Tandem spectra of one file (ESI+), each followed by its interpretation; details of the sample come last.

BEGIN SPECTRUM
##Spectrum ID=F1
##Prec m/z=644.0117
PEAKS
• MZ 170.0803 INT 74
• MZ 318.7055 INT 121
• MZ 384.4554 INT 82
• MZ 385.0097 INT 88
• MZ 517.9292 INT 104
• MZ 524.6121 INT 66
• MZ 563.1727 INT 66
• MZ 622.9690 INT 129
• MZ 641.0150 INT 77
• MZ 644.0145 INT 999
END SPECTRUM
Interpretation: Likely inorganic or metal-containing ion. Observed at 4.3 min.

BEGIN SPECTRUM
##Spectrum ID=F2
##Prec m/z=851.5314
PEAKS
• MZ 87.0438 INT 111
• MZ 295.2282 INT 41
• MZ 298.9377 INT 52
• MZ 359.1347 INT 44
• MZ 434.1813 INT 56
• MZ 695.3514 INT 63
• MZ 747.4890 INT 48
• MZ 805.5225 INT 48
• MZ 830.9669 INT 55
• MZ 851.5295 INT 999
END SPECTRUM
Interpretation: Neutral losses: CH2O2 to 805.5225. By mass alone: 87.0438 C4H7O2+. Formula: undetermined. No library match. Observed at 6.9 min.

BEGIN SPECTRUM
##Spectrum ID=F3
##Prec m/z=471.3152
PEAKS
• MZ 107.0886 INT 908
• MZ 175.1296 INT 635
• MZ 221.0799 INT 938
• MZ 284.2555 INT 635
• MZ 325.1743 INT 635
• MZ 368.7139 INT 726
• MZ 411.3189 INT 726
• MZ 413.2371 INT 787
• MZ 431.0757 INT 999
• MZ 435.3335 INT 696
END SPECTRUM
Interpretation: Tentative composition C25H44NO7+. The selected precursor is its M+1 isotope peak. Observed at 7.3 min.

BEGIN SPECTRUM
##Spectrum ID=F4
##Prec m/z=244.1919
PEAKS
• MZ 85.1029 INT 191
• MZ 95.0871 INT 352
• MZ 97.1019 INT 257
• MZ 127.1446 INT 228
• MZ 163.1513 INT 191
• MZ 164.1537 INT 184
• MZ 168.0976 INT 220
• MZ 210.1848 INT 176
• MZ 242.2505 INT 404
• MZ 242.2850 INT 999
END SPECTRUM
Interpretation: Tentative composition C13H26NO3+. A better scan would help confirm this. Observed at 7.6 min.

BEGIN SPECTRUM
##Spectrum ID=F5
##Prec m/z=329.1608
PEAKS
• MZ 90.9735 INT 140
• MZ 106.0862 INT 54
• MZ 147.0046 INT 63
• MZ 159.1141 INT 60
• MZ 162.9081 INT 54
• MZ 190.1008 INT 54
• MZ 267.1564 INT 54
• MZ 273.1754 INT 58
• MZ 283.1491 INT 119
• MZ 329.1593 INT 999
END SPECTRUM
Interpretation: By mass alone: 106.0862 C4H12NO2+. Formula: undetermined. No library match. Observed at 9.8 min.

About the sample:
Species: Homo sapiens
MS platform: maXis impact HD
Method: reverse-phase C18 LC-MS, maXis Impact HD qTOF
Material: stool (fecal swab)
Extract: 90% ethanol-water
Project: American Gut Phase 1 - Metabolomics
